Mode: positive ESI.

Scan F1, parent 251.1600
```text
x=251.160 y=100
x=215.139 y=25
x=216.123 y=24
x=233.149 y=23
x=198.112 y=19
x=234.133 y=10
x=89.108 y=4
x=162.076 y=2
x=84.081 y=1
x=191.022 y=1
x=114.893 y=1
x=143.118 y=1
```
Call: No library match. Formula: undetermined. Fragments with one fitting formula: 89.108 C4H13N2+. Retention time: 0.5 min.

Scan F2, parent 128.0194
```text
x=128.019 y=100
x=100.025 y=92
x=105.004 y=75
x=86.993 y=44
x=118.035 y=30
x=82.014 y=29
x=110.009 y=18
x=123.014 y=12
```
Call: Likely magnesium adduct ion: MgC3H6NO3+. Estimated probability 0.73. Retention time: 0.5 min.

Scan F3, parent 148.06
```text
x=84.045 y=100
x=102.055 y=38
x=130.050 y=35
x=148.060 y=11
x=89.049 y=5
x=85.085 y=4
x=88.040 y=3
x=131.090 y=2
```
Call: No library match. Formula: undetermined. Fragments with one fitting formula: 130.050 C5H8NO3+, 102.055 C4H8NO2+, 84.045 C4H6NO+. Retention time: 0.5 min.

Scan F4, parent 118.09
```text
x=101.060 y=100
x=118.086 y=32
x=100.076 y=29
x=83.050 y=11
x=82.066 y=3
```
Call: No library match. Formula: undetermined. Retention time: 0.5 min.

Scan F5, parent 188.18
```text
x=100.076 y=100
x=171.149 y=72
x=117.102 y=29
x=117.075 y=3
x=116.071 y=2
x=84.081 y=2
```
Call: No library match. Formula: undetermined. Retention time: 0.5 min.

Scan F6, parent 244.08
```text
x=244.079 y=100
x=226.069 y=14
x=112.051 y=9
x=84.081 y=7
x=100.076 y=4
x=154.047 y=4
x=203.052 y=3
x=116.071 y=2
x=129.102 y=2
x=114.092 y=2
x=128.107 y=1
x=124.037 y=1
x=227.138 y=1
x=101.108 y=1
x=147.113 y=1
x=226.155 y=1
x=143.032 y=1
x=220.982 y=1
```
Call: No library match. Formula: undetermined. Fragments with one fitting formula: 116.071 C5H10NO2+, 114.092 C6H12NO+, 100.076 C5H10NO+, 84.081 C5H10N+. Retention time: 0.5 min.

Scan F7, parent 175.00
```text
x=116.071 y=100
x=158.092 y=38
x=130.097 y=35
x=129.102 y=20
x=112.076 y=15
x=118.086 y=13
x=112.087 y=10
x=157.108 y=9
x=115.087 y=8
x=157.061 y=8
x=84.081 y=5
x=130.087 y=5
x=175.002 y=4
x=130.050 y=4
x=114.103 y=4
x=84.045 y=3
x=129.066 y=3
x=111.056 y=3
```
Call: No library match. Formula: undetermined. Retention time: 0.5 min.

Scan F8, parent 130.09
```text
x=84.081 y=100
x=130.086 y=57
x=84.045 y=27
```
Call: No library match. Formula: undetermined. Retention time: 0.5 min.

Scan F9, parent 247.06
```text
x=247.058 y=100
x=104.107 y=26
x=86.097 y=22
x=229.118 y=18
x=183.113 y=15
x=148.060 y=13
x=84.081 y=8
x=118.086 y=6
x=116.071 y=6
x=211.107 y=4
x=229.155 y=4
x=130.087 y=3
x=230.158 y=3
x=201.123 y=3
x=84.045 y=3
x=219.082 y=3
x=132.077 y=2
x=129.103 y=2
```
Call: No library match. Formula: undetermined. Fragments with one fitting formula: 130.087 C6H12NO2+, 118.086 C5H12NO2+, 116.071 C5H10NO2+, 86.097 C5H12N+, 84.081 C5H10N+, 84.045 C4H6NO+. Retention time: 0.5 min.

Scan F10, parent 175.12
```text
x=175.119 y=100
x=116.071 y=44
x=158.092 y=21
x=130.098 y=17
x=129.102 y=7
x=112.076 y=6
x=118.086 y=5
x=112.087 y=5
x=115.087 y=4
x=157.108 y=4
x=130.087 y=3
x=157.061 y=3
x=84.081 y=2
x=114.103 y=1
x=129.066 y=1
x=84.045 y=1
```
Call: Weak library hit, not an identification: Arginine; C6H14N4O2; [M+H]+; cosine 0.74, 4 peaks. Formula: undetermined. Fragments with one fitting formula: 157.108 C6H13N4O+, 130.087 C6H12NO2+, 118.086 C5H12NO2+, 116.071 C5H10NO2+, 115.087 C5H11N2O+, 84.081 C5H10N+. Retention time: 0.6 min.

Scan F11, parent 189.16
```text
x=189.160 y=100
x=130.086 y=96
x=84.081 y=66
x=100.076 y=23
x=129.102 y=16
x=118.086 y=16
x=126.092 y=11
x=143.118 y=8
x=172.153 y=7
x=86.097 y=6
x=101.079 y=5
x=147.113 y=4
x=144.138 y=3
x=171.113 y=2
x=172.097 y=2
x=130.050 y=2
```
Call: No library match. Formula: undetermined. Fragments with one fitting formula: 118.086 C5H12NO2+, 100.076 C5H10NO+, 86.097 C5H12N+, 84.081 C5H10N+. Retention time: 0.6 min.

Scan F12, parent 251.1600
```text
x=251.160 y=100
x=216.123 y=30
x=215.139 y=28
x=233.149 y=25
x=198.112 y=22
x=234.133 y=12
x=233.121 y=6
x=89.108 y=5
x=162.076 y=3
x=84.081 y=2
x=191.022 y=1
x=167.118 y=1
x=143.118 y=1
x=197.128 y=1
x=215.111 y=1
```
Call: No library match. Formula: undetermined. Fragments with one fitting formula: 89.108 C4H13N2+, 84.081 C5H10N+. Retention time: 0.6 min.

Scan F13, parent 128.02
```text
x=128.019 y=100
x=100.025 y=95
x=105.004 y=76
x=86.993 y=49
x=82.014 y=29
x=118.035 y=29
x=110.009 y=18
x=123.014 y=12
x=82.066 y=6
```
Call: Likely magnesium adduct ion: MgC3H6NO3+. Estimated probability 0.73. Retention time: 0.6 min.

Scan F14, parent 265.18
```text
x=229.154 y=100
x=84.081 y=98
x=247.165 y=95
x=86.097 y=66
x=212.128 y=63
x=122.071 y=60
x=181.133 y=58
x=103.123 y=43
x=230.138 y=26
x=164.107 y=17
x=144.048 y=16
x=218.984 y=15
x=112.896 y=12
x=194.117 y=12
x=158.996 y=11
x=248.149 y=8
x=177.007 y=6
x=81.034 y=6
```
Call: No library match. Formula: undetermined. Fragments with one fitting formula: 103.123 C5H15N2+, 86.097 C5H12N+, 84.081 C5H10N+, 81.034 C5H5O+. Retention time: 0.6 min.

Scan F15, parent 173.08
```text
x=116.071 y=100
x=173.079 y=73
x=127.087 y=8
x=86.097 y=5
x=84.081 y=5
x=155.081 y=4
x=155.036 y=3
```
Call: Likely inorganic or metal-containing ion. This scan alone may not settle the call. Estimated probability 0.78. Retention time: 0.6 min.

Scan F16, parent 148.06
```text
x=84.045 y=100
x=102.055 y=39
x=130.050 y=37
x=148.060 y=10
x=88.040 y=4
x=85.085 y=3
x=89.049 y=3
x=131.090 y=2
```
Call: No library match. Formula: undetermined. Fragments with one fitting formula: 130.050 C5H8NO3+, 102.055 C4H8NO2+, 84.045 C4H6NO+. Retention time: 0.6 min.

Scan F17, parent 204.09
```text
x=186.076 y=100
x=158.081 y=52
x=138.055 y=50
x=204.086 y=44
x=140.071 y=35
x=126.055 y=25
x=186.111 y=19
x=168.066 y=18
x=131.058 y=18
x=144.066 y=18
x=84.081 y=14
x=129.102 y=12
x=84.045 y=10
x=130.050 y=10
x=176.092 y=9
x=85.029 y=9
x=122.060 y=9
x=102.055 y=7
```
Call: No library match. Formula: undetermined. Fragments with one fitting formula: 84.081 C5H10N+, 84.045 C4H6NO+. Retention time: 0.6 min.

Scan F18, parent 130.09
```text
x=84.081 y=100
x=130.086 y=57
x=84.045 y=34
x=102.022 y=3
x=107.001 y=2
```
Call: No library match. Formula: undetermined. Retention time: 0.6 min.

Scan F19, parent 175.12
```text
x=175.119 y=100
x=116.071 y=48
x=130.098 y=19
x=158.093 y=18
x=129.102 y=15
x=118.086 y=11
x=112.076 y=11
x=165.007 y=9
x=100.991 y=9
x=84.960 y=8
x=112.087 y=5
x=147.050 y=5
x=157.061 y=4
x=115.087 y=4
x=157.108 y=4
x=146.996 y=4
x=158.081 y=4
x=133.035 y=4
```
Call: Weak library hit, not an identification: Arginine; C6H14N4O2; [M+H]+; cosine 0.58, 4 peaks. Formula: undetermined. Fragments with one fitting formula: 157.108 C6H13N4O+, 118.086 C5H12NO2+, 116.071 C5H10NO2+, 115.087 C5H11N2O+. Retention time: 0.7 min.

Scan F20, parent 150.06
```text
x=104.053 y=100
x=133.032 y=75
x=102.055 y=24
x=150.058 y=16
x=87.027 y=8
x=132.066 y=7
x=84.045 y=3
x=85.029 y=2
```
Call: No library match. Formula: undetermined. Fragments with one fitting formula: 102.055 C4H8NO2+. Retention time: 0.7 min.

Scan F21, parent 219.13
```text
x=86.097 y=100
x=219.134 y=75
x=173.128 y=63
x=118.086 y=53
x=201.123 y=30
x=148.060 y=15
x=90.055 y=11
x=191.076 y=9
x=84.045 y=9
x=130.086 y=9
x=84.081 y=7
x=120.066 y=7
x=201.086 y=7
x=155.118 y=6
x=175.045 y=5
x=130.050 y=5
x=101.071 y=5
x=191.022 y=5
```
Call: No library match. Formula: undetermined. Retention time: 0.7 min.

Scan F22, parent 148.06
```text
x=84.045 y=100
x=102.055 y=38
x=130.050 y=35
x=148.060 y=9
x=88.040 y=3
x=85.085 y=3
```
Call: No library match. Formula: undetermined. Fragments with one fitting formula: 130.050 C5H8NO3+, 102.055 C4H8NO2+, 84.045 C4H6NO+. Retention time: 0.7 min.

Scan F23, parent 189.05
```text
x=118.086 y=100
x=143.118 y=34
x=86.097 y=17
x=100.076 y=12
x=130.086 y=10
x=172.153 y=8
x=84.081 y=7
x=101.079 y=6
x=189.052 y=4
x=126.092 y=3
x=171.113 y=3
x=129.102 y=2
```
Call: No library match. Formula: undetermined. Retention time: 0.7 min.

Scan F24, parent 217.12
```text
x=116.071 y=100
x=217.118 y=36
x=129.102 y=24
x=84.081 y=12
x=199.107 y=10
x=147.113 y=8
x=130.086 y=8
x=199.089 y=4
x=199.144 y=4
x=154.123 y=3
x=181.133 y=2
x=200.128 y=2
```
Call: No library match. Formula: undetermined. Fragments with one fitting formula: 147.113 C6H15N2O2+, 116.071 C5H10NO2+, 84.081 C5H10N+. Retention time: 0.7 min.

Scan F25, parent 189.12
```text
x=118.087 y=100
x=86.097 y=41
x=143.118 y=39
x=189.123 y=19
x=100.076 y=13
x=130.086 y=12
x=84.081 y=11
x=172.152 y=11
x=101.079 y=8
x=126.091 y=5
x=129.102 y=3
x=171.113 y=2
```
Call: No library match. Formula: undetermined. Retention time: 0.8 min.

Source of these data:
Species: Homo sapiens
Instrument: Q Exactive
Material: feces
Method: Q Exactive
Project: AMG SeedGrant
Tags: fecal, American gut, uk gut
